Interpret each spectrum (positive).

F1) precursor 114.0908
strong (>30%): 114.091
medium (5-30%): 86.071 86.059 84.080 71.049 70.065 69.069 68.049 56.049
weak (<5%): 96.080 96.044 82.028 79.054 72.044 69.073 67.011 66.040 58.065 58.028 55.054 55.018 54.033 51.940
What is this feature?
Ion C6H12NO+, likely [M+H]+ of C6H11NO; structure open. It comes off at 16.7 min.
Candidates for C6H11NO [M+H]+, with the chance of each: Caprolactam, OC1=NCCCCC1 (33%); 2-imino-4-methylpentanal, CC(C)CC(=N)C=O (5%); 2-iminohexanal, CCCCC(=N)C=O (5%); not listed (57%)
Peak assignments: m/z 54.033 C3H4N+ loss of C3H8O; m/z 55.018 C3H3O+ loss of C3H9N; m/z 55.054 C4H7+ loss of C2H5NO; m/z 56.049 C3H6N+ loss of C3H6O; m/z 58.028 C2H4NO+ loss of C4H8; m/z 58.065 C3H8N+ loss of C3H4O; m/z 68.049 C4H6N+ loss of C2H6O; m/z 69.069 C5H9+ loss of CH3NO; m/z 70.065 C4H8N+ loss of C2H4O; m/z 71.049 C4H7O+ loss of C2H5N; m/z 72.044 C3H6NO+ loss of C3H6; m/z 79.054 C6H7+ loss of H2O + NH3; m/z 84.080 C5H10N+ loss of CH2O; m/z 86.059 C4H8NO+ loss of C2H4; m/z 96.080 C6H10N+ loss of H2O; m/z 114.091 C6H12NO+ (precursor)

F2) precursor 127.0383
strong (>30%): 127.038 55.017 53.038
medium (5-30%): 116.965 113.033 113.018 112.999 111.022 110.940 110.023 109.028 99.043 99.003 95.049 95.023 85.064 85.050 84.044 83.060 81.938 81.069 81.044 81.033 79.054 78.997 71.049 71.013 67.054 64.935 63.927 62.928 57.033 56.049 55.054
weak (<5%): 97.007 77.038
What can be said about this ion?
Composition C6H7O3+; not identified further. It comes off at 16.7 min.

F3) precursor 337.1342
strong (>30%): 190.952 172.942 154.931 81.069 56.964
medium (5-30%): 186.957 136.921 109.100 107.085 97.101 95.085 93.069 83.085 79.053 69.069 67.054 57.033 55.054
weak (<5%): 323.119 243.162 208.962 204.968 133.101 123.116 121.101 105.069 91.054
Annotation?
Fragments with one fitting formula: 109.100 C8H13+, 107.085 C8H11+, 97.101 C7H13+, 95.085 C7H11+, 93.069 C7H9+, 83.085 C6H11+, 81.069 C6H9+, 79.053 C6H7+, 69.069 C5H9+, 67.054 C5H7+, 57.033 C3H5O+, 55.054 C4H7+. Formula: undetermined. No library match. It comes off at 16.7 min.

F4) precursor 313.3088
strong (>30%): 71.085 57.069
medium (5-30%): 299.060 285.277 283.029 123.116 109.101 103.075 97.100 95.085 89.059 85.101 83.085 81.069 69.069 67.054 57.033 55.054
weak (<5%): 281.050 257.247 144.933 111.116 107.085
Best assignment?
Ion C20H41O2+, likely [M+H]+ of C20H40O2; structure open. Class: Fatty Acyls. It comes off at 16.7 min.
Candidates for C20H40O2 [M+H]+, with the chance of each: ethyl stearate, CCCCCCCCCCCCCCCCCC(=O)OCC (30%); not listed (70%)
Peak assignments: m/z 55.054 C4H7+; m/z 57.033 C3H5O+; m/z 57.069 C4H9+; m/z 67.054 C5H7+; m/z 69.069 C5H9+; m/z 71.085 C5H11+; m/z 81.069 C6H9+; m/z 83.085 C6H11+; m/z 85.101 C6H13+; m/z 95.085 C7H11+; m/z 97.100 C7H13+; m/z 103.075 C5H11O2+; m/z 109.101 C8H13+; m/z 111.116 C8H15+; m/z 123.116 C9H15+ loss of C11H26O2; m/z 285.277 C18H37O2+ loss of C2H4

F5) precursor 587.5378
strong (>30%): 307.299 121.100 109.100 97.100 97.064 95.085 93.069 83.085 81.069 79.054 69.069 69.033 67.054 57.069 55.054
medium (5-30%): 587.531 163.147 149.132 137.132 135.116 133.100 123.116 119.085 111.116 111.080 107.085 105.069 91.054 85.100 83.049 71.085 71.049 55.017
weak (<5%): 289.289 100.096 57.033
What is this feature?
Ion C39H71O3+, likely [M+H]+ of C39H70O3; structure open. It comes off at 16.7 min.
Candidates for C39H70O3 [M+H]+, with the chance of each: 2-[(Z)-octadec-9-enoyl]-4-oxohenicos-12-enal, CCCCCCCCC=CCCCCCCCC(=O)CC(C=O)C(=O)CCCCCCCC=CCCCCCCCC (7%); CCCCCC=CCC=CCCCCCCCC(=O)OCCCC(=O)CCCCCCCC=CCCCCCCCC (in silico) (6%); CCCCCC=CCC=CCCCCCCCCC(O)CCOC(=O)CCCCCCCC=CCC=CCCCCC (4%); not listed (83%)
Peak assignments: m/z 55.017 C3H3O+; m/z 55.054 C4H7+; m/z 57.033 C3H5O+; m/z 57.069 C4H9+; m/z 67.054 C5H7+; m/z 69.033 C4H5O+; m/z 69.069 C5H9+; m/z 71.049 C4H7O+; m/z 71.085 C5H11+; m/z 79.054 C6H7+; m/z 81.069 C6H9+; m/z 83.049 C5H7O+; m/z 83.085 C6H11+; m/z 85.100 C6H13+; m/z 91.054 C7H7+; m/z 93.069 C7H9+; m/z 95.085 C7H11+; m/z 97.064 C6H9O+; m/z 97.100 C7H13+; m/z 105.069 C8H9+; m/z 107.085 C8H11+; m/z 109.100 C8H13+; m/z 111.080 C7H11O+; m/z 111.116 C8H15+; m/z 119.085 C9H11+; m/z 121.100 C9H13+; m/z 123.116 C9H15+; m/z 133.100 C10H13+; m/z 135.116 C10H15+; m/z 137.132 C10H17+; m/z 149.132 C11H17+; m/z 163.147 C12H19+; m/z 587.531 C39H71O3+ (precursor)

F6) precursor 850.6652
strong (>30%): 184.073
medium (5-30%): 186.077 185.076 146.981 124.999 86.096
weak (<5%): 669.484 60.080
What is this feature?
Likely the lipid PC O-42:5 (C50H92NO7P, [M+H]+). It comes off at 16.7 min.
Peak assignments: m/z 86.096 C5H12N+; m/z 124.999 C2H6O4P+; m/z 184.073 C5H15NO4P+

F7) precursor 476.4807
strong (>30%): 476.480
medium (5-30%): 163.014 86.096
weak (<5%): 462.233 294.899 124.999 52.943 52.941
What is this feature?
Fragments with one fitting formula: 86.096 C5H12N+. Formula candidates: C32H62NO+ 0.31. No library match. It comes off at 16.7 min.

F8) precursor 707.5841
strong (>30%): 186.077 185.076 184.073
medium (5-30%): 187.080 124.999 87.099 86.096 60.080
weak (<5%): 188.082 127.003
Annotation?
Fragments with one fitting formula: 86.096 C5H12N+, 60.080 C3H10N+. Formula: undetermined. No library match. It comes off at 16.8 min.

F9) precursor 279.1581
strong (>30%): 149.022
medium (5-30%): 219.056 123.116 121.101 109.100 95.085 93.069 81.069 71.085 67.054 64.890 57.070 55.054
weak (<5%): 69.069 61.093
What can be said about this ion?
Ion C16H23O4+, likely [M+H]+ of C16H22O4; structure open. Class: Benzene and substituted derivatives. It comes off at 16.8 min.
Candidates for C16H22O4 [M+H]+, with the chance of each: Dibutyl phthalate, CCCCOC(=O)c1ccccc1C(=O)OCCCC (30%); Diisobutyl phthalate, CC(C)COC(=O)c1ccccc1C(=O)OCC(C)C (8%); not listed (62%)
Peak assignments: m/z 55.054 C4H7+; m/z 57.070 C4H9+; m/z 67.054 C5H7+; m/z 69.069 C5H9+; m/z 71.085 C5H11+; m/z 81.069 C6H9+ loss of C10H14O4; m/z 93.069 C7H9+ loss of C9H14O4; m/z 95.085 C7H11+ loss of C9H12O4; m/z 109.100 C8H13+ loss of C8H10O4; m/z 121.101 C9H13+ loss of C7H10O4; m/z 123.116 C9H15+ loss of C7H8O4; m/z 149.022 C8H5O3+ loss of C8H18O

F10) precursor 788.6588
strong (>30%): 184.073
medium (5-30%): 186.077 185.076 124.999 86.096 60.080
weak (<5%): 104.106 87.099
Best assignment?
Fragments with one fitting formula: 86.096 C5H12N+, 60.080 C3H10N+. Formula: undetermined. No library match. It comes off at 16.8 min.

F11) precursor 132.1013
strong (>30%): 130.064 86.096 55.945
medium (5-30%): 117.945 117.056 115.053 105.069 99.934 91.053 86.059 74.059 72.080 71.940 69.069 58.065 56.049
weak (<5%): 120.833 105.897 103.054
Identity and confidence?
Ion C6H14NO2+, likely [M+H]+ of C6H13NO2; structure open. Some main peaks are unassigned, so the spectrum may be mixed. It comes off at 16.9 min.

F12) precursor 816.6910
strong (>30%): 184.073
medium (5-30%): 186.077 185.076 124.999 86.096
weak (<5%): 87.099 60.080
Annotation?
Ion formula probably C46H95N3O6P+. Another ion of the same compound would help confirm this. It comes off at 16.9 min.
Peak assignments: m/z 60.080 C3H10N+; m/z 86.096 C5H12N+; m/z 124.999 C2H6O4P+; m/z 184.073 C5H15NO4P+

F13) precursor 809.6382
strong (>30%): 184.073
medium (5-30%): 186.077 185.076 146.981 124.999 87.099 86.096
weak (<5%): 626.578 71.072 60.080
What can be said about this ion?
Ion formula probably C45H89N2NaO6P+. What was isolated is the M+2 isotope of that ion. It comes off at 16.9 min.

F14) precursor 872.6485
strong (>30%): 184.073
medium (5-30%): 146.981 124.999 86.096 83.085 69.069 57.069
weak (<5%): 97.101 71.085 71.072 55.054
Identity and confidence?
Ion formula probably C50H92NNaO7P+. Another ion of the same compound would help confirm this. It comes off at 16.9 min.
Peak assignments: m/z 57.069 C4H9+; m/z 69.069 C5H9+; m/z 83.085 C6H11+; m/z 86.096 C5H12N+; m/z 97.101 C7H13+; m/z 146.981 C2H5NaO4P+

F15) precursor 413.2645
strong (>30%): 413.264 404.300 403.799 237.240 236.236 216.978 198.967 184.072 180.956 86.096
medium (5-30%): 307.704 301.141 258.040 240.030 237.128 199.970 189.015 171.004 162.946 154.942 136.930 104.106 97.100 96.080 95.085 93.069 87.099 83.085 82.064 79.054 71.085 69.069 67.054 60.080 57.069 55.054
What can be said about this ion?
Fragments with one fitting formula: 104.106 C5H14NO+, 97.100 C7H13+, 96.080 C6H10N+, 95.085 C7H11+, 93.069 C7H9+, 86.096 C5H12N+, 83.085 C6H11+, 82.064 C5H8N+, 79.054 C6H7+, 71.085 C5H11+, 69.069 C5H9+, 67.054 C5H7+, 60.080 C3H10N+, 57.069 C4H9+, 55.054 C4H7+. Formula: undetermined. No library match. It comes off at 16.9 min.

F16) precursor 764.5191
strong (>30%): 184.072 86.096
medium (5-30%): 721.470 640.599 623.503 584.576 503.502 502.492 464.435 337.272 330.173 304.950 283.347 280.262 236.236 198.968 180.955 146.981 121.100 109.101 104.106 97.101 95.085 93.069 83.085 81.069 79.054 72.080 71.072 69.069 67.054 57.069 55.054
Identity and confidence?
Ion formula probably C43H75NO8P+. Class: Glycerophospholipids. It comes off at 16.9 min.
Peak assignments: m/z 55.054 C4H7+; m/z 57.069 C4H9+; m/z 67.054 C5H7+; m/z 69.069 C5H9+; m/z 72.080 C4H10N+; m/z 79.054 C6H7+; m/z 81.069 C6H9+; m/z 83.085 C6H11+; m/z 86.096 C5H12N+; m/z 93.069 C7H9+; m/z 95.085 C7H11+; m/z 97.101 C7H13+; m/z 104.106 C5H14NO+; m/z 109.101 C8H13+; m/z 121.100 C9H13+; m/z 184.072 C5H15NO4P+; m/z 236.236 C16H30N+; m/z 280.262 C18H34NO+; m/z 337.272 C21H37O3+

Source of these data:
Source: Homo sapiens
Instrument: Orbitrap Fusion Lumos
Preparation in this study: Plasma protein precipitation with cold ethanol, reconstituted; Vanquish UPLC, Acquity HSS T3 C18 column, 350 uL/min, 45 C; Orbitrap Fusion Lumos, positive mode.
Sample metadata: group: suite 3 material B; material: plasma (NIST RM 8231 suite); extract: cold ethanol protein precipitation; method: C18 HSS T3, positive mode
Dataset: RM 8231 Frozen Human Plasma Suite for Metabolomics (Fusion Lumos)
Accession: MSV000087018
